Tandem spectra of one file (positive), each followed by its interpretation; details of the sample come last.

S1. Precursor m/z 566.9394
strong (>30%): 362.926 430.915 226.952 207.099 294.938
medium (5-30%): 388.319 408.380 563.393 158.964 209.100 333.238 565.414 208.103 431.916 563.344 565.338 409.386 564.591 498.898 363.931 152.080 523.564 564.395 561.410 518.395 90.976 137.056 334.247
Reads as inorganic or metal-containing ion. This scan alone may not settle the call. Observed at 11.8 min.

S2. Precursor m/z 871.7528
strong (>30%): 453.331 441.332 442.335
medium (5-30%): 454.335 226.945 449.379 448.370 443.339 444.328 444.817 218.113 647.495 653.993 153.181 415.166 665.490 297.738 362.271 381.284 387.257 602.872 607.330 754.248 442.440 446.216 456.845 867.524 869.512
Ion formula probably C55H100NO6+. The selected precursor is its M+1 isotope peak. Observed at 9.9 min.

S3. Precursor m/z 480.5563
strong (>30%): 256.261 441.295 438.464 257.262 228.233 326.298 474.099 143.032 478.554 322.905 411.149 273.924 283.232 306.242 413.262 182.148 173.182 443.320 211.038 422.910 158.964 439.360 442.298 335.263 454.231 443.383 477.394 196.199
Ion formula probably C33H70N+. This scan alone may not settle the call. Observed at 11.8 min.

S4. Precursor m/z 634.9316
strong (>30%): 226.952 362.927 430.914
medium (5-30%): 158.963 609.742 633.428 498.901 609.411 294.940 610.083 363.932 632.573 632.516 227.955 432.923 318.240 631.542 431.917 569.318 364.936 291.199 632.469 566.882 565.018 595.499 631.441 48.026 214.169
Reads as inorganic or metal-containing ion. Observed at 11.8 min.

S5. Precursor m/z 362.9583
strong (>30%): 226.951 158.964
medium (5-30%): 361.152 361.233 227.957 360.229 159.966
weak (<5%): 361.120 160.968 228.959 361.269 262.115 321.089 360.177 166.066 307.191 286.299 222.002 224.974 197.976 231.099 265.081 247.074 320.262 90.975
Reads as inorganic or metal-containing ion. Observed at 12.4 min.

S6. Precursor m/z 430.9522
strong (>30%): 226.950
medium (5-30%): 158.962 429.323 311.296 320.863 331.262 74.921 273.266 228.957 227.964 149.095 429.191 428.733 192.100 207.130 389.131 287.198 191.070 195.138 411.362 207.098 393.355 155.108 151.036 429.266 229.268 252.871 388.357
Reads as inorganic or metal-containing ion. This scan alone may not settle the call. Observed at 10.9 min.

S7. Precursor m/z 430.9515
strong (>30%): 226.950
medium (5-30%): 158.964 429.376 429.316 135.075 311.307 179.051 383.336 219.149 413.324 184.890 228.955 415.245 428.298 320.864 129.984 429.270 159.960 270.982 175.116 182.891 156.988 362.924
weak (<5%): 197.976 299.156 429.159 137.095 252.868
Reads as inorganic or metal-containing ion. This scan alone may not settle the call. Observed at 11.4 min.

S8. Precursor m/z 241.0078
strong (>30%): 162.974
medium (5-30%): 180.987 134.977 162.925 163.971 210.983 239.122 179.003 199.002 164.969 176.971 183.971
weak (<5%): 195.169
Reads as inorganic or metal-containing ion. Observed at 1.0 min.

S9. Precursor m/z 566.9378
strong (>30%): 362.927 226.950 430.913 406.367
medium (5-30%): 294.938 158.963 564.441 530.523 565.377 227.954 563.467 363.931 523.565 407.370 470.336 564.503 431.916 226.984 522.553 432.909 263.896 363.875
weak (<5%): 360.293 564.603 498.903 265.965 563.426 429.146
Reads as inorganic or metal-containing ion. Observed at 11.4 min.

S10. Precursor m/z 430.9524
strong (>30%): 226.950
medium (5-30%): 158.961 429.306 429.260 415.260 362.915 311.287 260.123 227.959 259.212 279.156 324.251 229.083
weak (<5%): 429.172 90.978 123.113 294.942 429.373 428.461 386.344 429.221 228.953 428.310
Reads as inorganic or metal-containing ion. This scan alone may not settle the call. Observed at 11.9 min.

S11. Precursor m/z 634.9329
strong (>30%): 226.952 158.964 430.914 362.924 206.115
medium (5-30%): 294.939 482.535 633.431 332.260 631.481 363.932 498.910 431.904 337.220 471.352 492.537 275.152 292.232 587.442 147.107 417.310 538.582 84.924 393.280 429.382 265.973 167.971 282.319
Reads as inorganic or metal-containing ion. This scan alone may not settle the call. Observed at 12.4 min.

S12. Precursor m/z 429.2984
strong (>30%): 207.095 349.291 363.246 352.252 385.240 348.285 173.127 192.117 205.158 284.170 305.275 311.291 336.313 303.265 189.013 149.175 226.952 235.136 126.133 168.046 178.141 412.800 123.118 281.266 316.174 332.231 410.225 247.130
Ion formula probably C22H46KO5+. This ion alone may not settle the call. Observed at 8.1 min.

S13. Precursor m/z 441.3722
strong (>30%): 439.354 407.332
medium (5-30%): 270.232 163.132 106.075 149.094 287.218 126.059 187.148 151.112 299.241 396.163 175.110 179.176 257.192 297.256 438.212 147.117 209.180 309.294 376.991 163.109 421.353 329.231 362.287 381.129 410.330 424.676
Ion formula probably C30H49O2+. Observed at 9.9 min.

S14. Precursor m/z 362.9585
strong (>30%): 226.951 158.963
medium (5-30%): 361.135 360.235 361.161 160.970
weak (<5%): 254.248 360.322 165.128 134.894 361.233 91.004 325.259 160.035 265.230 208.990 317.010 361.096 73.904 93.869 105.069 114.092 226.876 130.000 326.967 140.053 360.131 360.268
Reads as inorganic or metal-containing ion. Observed at 11.4 min.

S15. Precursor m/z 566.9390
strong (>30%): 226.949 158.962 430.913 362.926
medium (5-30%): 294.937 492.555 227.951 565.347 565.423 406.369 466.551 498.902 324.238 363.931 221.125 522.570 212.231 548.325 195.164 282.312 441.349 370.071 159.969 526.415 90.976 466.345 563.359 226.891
Reads as inorganic or metal-containing ion. This scan alone may not settle the call. Observed at 12.3 min.

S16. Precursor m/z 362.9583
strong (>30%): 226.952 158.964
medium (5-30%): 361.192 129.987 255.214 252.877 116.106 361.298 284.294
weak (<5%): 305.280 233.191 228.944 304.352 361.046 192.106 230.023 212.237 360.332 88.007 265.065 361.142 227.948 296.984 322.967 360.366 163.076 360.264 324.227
Reads as inorganic or metal-containing ion. Observed at 10.8 min.

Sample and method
Species: Cyanobacteria
Acquired on: maXis
Preparation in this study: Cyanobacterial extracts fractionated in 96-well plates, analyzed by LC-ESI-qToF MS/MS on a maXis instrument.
Method: LC-ESI-qToF MS/MS, maXis
Dataset: Cyanobacteria
Accession: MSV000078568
